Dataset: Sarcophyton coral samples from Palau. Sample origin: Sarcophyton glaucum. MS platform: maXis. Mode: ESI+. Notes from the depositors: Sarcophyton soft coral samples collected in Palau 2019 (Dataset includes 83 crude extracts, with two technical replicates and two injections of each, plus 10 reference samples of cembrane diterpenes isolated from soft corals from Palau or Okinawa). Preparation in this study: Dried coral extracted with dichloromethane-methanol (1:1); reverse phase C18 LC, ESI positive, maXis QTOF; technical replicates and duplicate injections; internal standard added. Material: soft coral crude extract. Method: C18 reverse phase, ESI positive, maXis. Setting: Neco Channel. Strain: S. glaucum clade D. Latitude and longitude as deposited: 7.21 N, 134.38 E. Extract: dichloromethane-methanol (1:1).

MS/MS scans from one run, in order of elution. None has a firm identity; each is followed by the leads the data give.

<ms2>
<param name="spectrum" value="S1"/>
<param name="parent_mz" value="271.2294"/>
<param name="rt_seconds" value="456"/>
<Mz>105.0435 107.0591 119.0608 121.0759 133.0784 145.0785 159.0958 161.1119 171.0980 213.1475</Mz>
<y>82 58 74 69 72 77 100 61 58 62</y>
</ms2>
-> Unassigned.

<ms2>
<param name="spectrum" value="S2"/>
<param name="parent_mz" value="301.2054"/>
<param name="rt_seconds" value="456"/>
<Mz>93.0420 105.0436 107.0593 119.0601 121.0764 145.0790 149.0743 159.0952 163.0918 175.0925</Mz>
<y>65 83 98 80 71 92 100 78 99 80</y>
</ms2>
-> No annotation.

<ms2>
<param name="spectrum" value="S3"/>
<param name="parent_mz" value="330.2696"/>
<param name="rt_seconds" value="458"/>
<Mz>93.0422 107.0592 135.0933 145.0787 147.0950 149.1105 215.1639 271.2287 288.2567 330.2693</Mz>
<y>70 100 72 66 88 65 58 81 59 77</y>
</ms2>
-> Unknown.

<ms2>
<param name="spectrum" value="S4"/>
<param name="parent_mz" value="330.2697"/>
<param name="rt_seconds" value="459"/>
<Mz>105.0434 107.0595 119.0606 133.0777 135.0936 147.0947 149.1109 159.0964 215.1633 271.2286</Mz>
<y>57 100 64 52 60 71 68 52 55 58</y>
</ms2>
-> Fragments with one fitting formula: 119.0606 C7H7N2+.

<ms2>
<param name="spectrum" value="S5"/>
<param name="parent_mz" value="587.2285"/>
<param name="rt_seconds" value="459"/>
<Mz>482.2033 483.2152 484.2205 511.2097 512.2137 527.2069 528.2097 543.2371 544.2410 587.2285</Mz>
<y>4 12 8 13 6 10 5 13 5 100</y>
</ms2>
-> Neutral losses: CO2 to 543.2371, C2H4O2 to 527.2069.

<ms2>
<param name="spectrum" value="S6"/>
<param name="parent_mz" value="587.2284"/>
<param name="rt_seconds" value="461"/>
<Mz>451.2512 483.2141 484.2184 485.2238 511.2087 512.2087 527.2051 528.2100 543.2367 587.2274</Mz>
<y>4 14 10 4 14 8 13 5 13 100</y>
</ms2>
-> Neutral losses: CO2 to 543.2367, C2H4O2 to 527.2051. Formula candidates: C26H39N2O11S+, score 0.32.

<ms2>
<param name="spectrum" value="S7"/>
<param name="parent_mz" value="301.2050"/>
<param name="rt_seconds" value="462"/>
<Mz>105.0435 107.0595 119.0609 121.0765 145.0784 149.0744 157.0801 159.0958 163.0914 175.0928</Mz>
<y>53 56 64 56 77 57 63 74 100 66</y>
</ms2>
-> Unassigned.

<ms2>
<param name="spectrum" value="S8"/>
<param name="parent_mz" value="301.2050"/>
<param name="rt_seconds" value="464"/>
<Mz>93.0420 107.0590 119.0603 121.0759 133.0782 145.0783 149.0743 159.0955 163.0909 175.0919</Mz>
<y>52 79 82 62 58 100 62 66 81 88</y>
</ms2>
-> Unassigned.

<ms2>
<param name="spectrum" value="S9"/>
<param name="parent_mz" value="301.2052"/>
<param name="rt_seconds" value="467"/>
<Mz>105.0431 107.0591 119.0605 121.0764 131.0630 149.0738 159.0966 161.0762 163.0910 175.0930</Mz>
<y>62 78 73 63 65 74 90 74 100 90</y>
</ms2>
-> No confident match or formula.

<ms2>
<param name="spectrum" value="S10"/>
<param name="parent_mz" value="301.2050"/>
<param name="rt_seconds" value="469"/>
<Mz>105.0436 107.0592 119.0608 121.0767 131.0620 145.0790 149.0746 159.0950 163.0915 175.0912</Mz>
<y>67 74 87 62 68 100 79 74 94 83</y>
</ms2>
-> No confident match or formula.

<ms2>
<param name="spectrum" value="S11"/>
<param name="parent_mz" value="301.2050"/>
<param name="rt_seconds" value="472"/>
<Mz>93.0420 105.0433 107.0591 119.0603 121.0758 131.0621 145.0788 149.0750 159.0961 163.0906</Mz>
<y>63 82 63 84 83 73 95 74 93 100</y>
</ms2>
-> Not annotated.

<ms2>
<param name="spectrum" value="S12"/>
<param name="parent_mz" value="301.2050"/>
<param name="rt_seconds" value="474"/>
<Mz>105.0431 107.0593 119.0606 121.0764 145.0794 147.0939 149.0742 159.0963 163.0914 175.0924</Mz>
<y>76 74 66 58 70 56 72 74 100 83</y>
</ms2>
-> No annotation.

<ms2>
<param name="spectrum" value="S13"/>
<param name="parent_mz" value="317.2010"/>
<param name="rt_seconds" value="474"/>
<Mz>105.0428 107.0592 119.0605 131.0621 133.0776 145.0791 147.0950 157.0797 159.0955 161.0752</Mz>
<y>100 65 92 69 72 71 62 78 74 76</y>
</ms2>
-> Fragments with one fitting formula: 119.0605 C7H7N2+.

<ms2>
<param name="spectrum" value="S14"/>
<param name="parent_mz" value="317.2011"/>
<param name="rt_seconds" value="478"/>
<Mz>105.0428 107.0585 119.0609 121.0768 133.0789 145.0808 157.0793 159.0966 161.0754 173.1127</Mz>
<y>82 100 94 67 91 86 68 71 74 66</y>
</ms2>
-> Fragments with one fitting formula: 119.0609 C7H7N2+.

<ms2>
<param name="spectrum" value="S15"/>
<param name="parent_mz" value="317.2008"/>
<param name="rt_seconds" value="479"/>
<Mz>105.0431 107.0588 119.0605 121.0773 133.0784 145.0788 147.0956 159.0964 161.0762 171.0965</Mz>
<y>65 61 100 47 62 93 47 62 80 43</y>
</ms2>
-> Fragments with one fitting formula: 119.0605 C7H7N2+.

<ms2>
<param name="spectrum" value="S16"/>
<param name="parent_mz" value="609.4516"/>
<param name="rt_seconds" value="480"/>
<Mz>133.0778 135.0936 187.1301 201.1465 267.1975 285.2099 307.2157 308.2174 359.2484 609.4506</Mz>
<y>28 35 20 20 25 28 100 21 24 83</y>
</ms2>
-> Unknown.

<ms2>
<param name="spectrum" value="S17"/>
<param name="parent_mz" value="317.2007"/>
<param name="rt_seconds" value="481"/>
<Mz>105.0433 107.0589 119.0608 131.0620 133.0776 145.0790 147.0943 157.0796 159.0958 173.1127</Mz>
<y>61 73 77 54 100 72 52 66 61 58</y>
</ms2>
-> Fragments with one fitting formula: 119.0608 C7H7N2+.

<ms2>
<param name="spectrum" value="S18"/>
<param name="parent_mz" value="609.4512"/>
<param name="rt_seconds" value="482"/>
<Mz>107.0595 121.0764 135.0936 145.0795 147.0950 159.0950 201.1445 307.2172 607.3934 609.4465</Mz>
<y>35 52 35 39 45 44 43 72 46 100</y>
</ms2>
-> Unknown.

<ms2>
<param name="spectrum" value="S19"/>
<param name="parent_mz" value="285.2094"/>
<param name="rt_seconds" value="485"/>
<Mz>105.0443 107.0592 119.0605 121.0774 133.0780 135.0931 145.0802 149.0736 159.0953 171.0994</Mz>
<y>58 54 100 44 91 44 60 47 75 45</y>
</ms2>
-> Fragments with one fitting formula: 119.0605 C7H7N2+.

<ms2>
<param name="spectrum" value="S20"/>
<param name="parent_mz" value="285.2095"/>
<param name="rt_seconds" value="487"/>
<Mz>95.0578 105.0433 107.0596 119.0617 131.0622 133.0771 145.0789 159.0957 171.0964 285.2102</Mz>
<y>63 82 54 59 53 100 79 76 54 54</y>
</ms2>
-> Unknown.

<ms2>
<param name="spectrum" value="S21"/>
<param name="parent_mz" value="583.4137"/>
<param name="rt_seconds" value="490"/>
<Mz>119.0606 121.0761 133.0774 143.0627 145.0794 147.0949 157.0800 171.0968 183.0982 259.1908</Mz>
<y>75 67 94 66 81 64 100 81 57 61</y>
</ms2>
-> Fragments with one fitting formula: 119.0606 C7H7N2+.

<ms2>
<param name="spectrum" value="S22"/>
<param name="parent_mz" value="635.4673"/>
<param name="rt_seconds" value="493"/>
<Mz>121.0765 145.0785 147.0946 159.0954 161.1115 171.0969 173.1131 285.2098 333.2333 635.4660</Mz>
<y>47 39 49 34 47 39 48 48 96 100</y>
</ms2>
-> No confident match or formula.

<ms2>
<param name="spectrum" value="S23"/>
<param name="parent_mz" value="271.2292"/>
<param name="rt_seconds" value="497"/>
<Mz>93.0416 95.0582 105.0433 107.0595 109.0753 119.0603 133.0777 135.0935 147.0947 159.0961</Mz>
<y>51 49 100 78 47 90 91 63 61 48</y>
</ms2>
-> No confident match or formula.

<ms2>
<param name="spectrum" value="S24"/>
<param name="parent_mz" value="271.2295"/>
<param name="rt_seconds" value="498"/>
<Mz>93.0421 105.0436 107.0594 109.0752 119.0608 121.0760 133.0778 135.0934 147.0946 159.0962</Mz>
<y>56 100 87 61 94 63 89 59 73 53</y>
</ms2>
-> Not annotated.

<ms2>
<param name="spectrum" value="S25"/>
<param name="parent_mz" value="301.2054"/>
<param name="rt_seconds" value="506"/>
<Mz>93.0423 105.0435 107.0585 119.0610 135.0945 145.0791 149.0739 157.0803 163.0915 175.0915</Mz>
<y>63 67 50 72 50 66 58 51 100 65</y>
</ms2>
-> Unknown.

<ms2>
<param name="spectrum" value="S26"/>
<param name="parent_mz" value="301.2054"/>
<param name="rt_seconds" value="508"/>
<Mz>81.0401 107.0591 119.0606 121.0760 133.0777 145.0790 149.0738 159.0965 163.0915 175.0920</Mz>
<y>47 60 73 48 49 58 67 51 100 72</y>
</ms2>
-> Unassigned.

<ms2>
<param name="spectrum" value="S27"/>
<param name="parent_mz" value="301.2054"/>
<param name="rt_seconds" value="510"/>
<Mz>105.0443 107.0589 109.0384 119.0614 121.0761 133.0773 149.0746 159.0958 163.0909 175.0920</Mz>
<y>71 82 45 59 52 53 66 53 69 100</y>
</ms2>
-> Unknown.

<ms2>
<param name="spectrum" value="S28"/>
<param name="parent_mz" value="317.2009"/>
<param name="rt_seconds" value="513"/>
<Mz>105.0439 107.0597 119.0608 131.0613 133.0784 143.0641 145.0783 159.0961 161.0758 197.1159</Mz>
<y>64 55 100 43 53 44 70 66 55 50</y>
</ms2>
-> Fragments with one fitting formula: 119.0608 C7H7N2+.

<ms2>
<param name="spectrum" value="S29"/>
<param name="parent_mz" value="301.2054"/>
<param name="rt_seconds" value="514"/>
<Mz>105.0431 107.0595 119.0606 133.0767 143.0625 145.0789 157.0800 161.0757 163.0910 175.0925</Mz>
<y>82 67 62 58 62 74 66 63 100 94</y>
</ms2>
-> No confident match or formula.

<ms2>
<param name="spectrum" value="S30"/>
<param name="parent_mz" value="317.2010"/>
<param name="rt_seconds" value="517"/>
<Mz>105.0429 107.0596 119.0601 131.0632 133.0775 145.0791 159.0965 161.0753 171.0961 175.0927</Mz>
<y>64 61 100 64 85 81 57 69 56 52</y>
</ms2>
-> Fragments with one fitting formula: 119.0601 C7H7N2+.

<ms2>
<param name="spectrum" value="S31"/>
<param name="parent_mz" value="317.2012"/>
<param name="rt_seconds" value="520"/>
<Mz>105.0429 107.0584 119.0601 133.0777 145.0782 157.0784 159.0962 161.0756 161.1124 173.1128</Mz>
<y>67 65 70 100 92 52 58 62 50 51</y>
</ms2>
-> Fragments with one fitting formula: 119.0601 C7H7N2+.

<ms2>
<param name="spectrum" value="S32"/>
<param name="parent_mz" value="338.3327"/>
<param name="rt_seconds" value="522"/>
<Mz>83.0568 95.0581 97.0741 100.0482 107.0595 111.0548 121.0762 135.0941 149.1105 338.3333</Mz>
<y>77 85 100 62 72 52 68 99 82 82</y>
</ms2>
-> Fragments with one fitting formula: 111.0548 C5H7N2O+.

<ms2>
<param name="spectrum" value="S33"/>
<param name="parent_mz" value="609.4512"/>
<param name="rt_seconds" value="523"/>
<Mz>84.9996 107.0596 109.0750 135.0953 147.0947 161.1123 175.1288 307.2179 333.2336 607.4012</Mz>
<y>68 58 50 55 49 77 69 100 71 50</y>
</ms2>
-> Unknown.

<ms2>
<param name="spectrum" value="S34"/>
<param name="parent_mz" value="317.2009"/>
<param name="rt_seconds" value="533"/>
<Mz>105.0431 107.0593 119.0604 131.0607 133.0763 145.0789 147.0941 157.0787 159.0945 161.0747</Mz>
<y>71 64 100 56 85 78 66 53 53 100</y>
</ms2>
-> Fragments with one fitting formula: 119.0604 C7H7N2+.
